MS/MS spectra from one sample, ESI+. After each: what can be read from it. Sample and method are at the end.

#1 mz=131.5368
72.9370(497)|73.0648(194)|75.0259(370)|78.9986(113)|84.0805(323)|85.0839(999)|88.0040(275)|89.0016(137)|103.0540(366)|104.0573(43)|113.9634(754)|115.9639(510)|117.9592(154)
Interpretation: Unknown. tR 495 s.

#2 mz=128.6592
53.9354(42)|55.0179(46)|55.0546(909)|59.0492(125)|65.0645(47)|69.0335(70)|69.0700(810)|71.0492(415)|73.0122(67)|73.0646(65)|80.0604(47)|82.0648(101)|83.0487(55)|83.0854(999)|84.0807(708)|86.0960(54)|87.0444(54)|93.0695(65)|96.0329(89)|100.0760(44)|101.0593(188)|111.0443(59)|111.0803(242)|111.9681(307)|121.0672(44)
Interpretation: Unknown. tR 495 s.

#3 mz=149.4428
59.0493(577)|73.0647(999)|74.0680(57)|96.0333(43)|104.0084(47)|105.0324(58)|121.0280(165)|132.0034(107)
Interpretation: Unknown. tR 495 s.

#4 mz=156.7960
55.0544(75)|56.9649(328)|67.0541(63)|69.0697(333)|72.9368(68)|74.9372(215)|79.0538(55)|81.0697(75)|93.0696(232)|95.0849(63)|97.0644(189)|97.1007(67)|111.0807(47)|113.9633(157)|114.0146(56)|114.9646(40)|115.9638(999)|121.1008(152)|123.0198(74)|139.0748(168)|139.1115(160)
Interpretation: No annotation. tR 495 s.

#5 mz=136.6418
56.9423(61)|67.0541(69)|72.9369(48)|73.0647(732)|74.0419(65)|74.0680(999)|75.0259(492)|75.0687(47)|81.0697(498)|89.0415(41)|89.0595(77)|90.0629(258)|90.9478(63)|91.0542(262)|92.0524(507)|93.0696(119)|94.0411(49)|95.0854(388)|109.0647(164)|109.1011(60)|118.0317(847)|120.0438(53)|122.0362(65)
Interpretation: Not annotated. tR 496 s.

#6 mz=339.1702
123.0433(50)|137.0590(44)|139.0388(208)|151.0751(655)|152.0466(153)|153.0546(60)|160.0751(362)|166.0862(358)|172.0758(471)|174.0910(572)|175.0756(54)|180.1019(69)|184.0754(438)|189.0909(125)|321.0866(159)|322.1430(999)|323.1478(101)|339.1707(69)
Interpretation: Ranked ion formulas (unconfirmed): C20H23N2O3+ 0.88; C15H28N2NaO3S+ 0.11. The first would be C20H22N2O3 as [M+H]+. Under C20H23N2O3+: peaks explained: 322.1430 C20H20NO3+, 189.0909 C12H13O2+, 184.0754 C12H10NO+, 180.1019 C10H14NO2+, 175.0756 C11H11O2+, 174.0910 C11H12NO+, 172.0758 C11H10NO+, 166.0862 C9H12NO2+, 160.0751 C10H10NO+, 153.0546 C8H9O3+, 151.0751 C9H11O2+, 139.0388 C7H7O3+, 137.0590 C8H9O2+, 123.0433 C7H7O2+. Neutral losses: NH3 to 322.1430. tR 497 s.

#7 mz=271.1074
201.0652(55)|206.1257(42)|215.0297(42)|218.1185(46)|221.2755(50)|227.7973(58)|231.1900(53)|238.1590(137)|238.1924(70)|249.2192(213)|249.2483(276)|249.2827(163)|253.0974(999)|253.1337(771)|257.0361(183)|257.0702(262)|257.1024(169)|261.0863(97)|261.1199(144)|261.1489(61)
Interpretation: Ion formula probably C15H15N2O3+. Much of the strong signal is not assigned to this ion. tR 498 s.

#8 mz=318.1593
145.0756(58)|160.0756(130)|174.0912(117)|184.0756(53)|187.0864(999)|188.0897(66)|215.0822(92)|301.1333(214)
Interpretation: Ranked ion formulas (unconfirmed): C20H20N3O+ 0.74; C12H24N5O3S+ 0.25. The first would be C20H19N3O as [M+H]+. Under C20H20N3O+: fragment formulas: 301.1333 C20H17N2O+, 187.0864 C11H11N2O+, 184.0756 C12H10NO+, 174.0912 C11H12NO+, 160.0756 C10H10NO+, 145.0756 C9H9N2+. Neutral losses: NH3 to 301.1333. tR 498 s.

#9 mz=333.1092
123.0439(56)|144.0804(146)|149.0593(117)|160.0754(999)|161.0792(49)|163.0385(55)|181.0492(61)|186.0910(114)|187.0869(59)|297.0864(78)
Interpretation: Composition C19H18NaO4+; not identified further. This ion alone may not settle the call. Much of the strong signal is not assigned to this ion. tR 501 s.

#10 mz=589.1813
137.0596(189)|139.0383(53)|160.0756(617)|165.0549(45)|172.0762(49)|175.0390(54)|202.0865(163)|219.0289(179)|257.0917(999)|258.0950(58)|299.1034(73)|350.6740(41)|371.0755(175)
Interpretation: Ranked ion formulas (unconfirmed): C31H29N2O10+ 0.10. tR 502 s.

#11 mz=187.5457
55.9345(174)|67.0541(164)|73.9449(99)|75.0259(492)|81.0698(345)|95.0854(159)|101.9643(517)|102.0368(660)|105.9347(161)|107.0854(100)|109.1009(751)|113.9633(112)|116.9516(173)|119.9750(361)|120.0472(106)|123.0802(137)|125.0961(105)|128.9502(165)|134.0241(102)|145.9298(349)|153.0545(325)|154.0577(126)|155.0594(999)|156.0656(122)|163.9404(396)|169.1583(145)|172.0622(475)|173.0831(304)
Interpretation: Not annotated. tR 503 s.

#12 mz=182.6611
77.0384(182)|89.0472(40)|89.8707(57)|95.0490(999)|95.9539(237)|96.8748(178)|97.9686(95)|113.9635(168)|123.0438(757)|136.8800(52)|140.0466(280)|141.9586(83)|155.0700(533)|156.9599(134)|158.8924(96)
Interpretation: No annotation. tR 503 s.

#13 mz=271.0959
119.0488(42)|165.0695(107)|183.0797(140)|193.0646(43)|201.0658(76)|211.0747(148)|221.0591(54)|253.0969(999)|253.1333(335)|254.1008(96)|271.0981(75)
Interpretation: Composition C16H15O4+; not identified further. Much of the strong signal is not assigned to this ion. tR 505 s.

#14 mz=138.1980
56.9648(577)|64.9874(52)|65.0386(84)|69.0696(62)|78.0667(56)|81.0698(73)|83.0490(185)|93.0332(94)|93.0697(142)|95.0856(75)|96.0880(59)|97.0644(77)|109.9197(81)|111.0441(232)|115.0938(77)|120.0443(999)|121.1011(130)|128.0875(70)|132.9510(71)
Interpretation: Not annotated. tR 506 s.

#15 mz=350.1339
148.8914(59)|156.2039(77)|158.1176(130) "C8H16NO2+"|158.1332(191)|160.0753(999) "C10H10NO+"|161.0787(48)|162.0528(168)|162.0693(130)|164.0766(130)|164.0929(54)|166.1392(69)|271.1061(83) "C15H15N2O3+ (loss of CH5NO3)"|297.0866(191) "C16H13N2O4+ (loss of 2 H2O + NH3)"|315.0967(182) "C16H15N2O5+ (loss of H2O + NH3)"|327.2543(42)|327.2998(56)|333.1069(316) "C16H17N2O6+ (loss of NH3)"|339.0684(48)|345.2181(42)
Interpretation: Ion formula probably C16H20N3O6+. This scan alone may not settle the call. (p = 0.70). tR 507 s.

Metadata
The study covers: Aspergillaceae sp., Meruliaceae sp.
Instrument: Q Exactive Plus
Preparation in this study: Swabs extracted in ethanol, dried and reconstituted in 5% acetonitrile/water with 0.1% formic acid; wood shavings (20 mg) extracted in 50/50 methanol/water overnight; reversed-phase LC-MS/MS on Q Exactive Plus.
Material: unwetted wood shavings
Extract: 50/50 methanol/water
Dataset: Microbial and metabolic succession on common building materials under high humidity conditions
Tags: metabolomics, built environment, wood
Repository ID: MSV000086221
